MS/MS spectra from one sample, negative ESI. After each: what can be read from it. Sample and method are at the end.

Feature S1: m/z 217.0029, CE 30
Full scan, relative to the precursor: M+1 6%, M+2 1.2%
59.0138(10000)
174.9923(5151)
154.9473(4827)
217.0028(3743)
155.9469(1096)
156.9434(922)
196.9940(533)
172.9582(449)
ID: Precursor loses C2H2O to 174.9923. Small ions: 59.0138 C2H3O2-. No formula scored well. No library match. It comes off at 56 s.

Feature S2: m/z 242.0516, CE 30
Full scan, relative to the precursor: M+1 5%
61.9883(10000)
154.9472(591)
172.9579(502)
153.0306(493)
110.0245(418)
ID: Precursor loses C6H12O6 to 61.9883. Tentative formulas, best first: C6H12NO9- (score 0.92, explains 56%). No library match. It comes off at 56 s.

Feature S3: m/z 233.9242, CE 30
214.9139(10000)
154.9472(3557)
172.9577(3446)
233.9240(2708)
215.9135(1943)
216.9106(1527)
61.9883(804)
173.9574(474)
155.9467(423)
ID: Reads as inorganic or metal-containing ion. Estimated probability 0.80. The spectrum may be mixed. It comes off at 58 s.

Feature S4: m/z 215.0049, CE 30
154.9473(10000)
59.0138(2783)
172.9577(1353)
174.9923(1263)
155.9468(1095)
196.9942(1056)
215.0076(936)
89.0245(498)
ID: Tentative formulas, best first: C5H11O5S2- (score 0.61, explains 61%); C8H8ClN2OS- (score 0.39, explains 34%). If right, neutral C5H12O5S2, [M-H]-. Under C5H11O5S2-: fragments: 196.9942 C5H9O4S2-, 172.9577 C2H5O5S2-, 154.9473 C2H3O4S2-, 89.0245 C3H5O3-, 59.0138 C2H3O2-. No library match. The spectrum may be mixed. It comes off at 58 s.

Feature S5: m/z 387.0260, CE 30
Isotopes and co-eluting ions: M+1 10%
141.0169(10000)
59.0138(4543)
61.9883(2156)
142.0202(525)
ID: Likely salt cluster ion: C10H15O10Na4-. Estimated probability 0.86. It comes off at 61 s.

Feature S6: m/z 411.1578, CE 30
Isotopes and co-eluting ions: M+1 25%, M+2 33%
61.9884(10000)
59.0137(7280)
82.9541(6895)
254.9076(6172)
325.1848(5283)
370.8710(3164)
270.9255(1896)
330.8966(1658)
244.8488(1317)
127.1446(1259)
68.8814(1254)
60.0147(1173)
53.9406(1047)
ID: Best ion formula, uncertain: C21H28ClO6-. Another ion of the same compound would help confirm this. Much of the strong signal is not assigned to this ion. It comes off at 61 s.

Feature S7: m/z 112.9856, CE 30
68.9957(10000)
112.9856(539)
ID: [M-H]- of C2HF3O2; best candidate, uncertain: Trifluoroacetic acid, O=C(O)C(F)(F)F. Likely class: Carboxylic acids and derivatives. Estimated probability 0.69. It comes off at 61 s.
Structure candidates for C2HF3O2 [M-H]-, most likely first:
Trifluoroacetic acid, O=C(O)C(F)(F)F (69%)
something else (31%)
Fragment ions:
112.9856 = precursor
68.9957 = CF3-

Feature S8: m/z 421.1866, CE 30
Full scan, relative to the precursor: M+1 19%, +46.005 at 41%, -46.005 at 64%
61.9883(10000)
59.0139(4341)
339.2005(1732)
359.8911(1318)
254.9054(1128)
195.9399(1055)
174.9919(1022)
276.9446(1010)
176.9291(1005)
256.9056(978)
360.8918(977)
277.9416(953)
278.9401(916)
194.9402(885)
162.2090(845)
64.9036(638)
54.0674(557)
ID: Ion formula C22H29O8-; adduct and structure open. Much of the strong signal is not assigned to this ion. It comes off at 61 s.

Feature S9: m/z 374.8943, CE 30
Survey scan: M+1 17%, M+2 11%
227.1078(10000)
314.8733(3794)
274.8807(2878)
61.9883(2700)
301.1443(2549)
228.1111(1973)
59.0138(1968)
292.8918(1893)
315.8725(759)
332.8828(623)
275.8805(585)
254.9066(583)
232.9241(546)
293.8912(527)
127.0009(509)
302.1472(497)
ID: Reads as inorganic or metal-containing ion. Estimated probability 0.80. It comes off at 62 s.

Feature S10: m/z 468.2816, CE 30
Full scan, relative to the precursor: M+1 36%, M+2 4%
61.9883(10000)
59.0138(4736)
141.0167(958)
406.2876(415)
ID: Small ions: 59.0138 C2H3O2-. Tentative formulas, best first: C21H42NO10- (score 0.90, explains 61%). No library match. It comes off at 62 s.

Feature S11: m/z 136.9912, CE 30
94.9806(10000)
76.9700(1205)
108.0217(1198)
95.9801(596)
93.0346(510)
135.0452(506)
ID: Reads as inorganic or metal-containing ion. Estimated probability 0.80. It comes off at 62 s.

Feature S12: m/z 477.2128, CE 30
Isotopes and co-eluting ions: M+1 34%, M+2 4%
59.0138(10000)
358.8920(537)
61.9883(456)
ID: Best ion formula, uncertain: C25H33O9-. Estimated probability 0.57. It comes off at 63 s.
Fragment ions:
59.0138 = C2H3O2-

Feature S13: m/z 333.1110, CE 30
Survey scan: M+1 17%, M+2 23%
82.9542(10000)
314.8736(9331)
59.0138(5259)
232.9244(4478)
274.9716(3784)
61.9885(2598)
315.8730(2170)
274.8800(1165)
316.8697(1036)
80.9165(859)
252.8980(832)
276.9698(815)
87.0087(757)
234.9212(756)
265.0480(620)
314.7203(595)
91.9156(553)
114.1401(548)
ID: Ion formula C15H22ClO6-; adduct and structure open. Another ion of the same compound would help confirm this. Much of the strong signal is not assigned to this ion. It comes off at 64 s.

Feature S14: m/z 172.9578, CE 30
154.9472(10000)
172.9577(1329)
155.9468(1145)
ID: Precursor loses H2O to 154.9472. Tentative formulas, best first: C5H2ClN2OS- (score 0.41, explains 56%). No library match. It comes off at 64 s.

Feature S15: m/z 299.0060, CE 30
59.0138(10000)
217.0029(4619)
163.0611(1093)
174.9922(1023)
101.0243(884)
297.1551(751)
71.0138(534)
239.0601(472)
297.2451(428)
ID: Small ions: 163.0611 C6H11O5-, 101.0243 C4H5O3-, 71.0138 C3H3O2-, 59.0138 C2H3O2-. No formula scored well. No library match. The spectrum may be mixed. It comes off at 64 s.

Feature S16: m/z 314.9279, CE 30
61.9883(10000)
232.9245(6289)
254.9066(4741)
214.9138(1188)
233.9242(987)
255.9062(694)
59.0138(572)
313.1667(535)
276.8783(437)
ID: Reads as inorganic or metal-containing ion. Estimated probability 0.80. It comes off at 65 s.

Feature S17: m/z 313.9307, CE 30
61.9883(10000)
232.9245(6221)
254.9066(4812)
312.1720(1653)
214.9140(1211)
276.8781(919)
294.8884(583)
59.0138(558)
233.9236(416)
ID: Reads as inorganic or metal-containing ion. Estimated probability 0.80. It comes off at 65 s.

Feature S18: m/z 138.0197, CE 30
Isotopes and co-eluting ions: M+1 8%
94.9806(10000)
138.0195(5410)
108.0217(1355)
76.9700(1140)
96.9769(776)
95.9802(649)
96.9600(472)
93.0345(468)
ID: Ion formula C6H4NO3-; adduct and structure open. Much of the strong signal is not assigned to this ion. It comes off at 66 s.

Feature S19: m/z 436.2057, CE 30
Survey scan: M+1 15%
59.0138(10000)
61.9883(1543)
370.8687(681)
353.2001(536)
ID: Best ion formula, uncertain: C23H31O8-. The selected precursor is its M+1 isotope peak. Estimated probability 0.89. It comes off at 67 s.

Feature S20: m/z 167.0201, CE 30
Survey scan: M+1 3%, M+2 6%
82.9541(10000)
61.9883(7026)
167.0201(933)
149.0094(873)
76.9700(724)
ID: Likely magnesium adduct ion: MgC3H10NO3Cl-. Estimated probability 0.72. It comes off at 67 s.

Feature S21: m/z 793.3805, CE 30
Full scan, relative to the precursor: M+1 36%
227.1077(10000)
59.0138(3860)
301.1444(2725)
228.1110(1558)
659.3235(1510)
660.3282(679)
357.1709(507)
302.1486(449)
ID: Best ion formula, uncertain: C44H57O13-. Estimated probability 0.66. It comes off at 67 s.
Structure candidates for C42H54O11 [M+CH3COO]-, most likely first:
CC(C)(c1ccc(OCC(O)CO)cc1)c1ccc(OCC(O)COC(CO)COc2ccc(C(C)(C)c3ccc(OCC(O)CO)cc3)cc2)cc1 (43%)
something else (57%)
Fragment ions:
659.3235 = C39H47O9-
357.1709 = C21H25O5-
301.1444 = C18H21O4-
227.1077 = C15H15O2-
59.0138 = C2H3O2-

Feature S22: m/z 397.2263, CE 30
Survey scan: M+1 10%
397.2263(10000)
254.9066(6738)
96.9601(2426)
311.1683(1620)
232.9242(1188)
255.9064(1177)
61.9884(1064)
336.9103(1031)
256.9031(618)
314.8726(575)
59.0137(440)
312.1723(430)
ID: Best ion formula, uncertain: C18H37O7S-. The call may need more than this one scan. It comes off at 67 s.

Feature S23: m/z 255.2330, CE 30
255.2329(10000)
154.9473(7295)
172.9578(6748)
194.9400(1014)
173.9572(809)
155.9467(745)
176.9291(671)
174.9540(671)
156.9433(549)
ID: Ion formula C16H31O2-; adduct and structure open. Much of the strong signal is not assigned to this ion. The spectrum may be mixed. It comes off at 68 s.

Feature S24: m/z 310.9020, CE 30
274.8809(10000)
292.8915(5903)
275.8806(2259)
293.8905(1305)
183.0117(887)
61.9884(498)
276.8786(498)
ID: Reads as inorganic or metal-containing ion. Estimated probability 0.80. The spectrum may be mixed. It comes off at 68 s.

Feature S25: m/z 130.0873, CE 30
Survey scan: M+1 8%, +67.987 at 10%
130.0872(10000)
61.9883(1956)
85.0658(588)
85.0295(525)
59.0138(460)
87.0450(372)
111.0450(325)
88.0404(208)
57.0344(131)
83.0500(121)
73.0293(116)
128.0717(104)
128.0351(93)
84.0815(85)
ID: Ion formula C6H12NO2-; adduct and structure open. It comes off at 68 s.

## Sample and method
Organism: Homo sapiens
Mass spectrometer: Thermo Q Exactive Orbitrap
Material: blood serum
Treatment: ayahuasca
Clinical group: healthy control
Sample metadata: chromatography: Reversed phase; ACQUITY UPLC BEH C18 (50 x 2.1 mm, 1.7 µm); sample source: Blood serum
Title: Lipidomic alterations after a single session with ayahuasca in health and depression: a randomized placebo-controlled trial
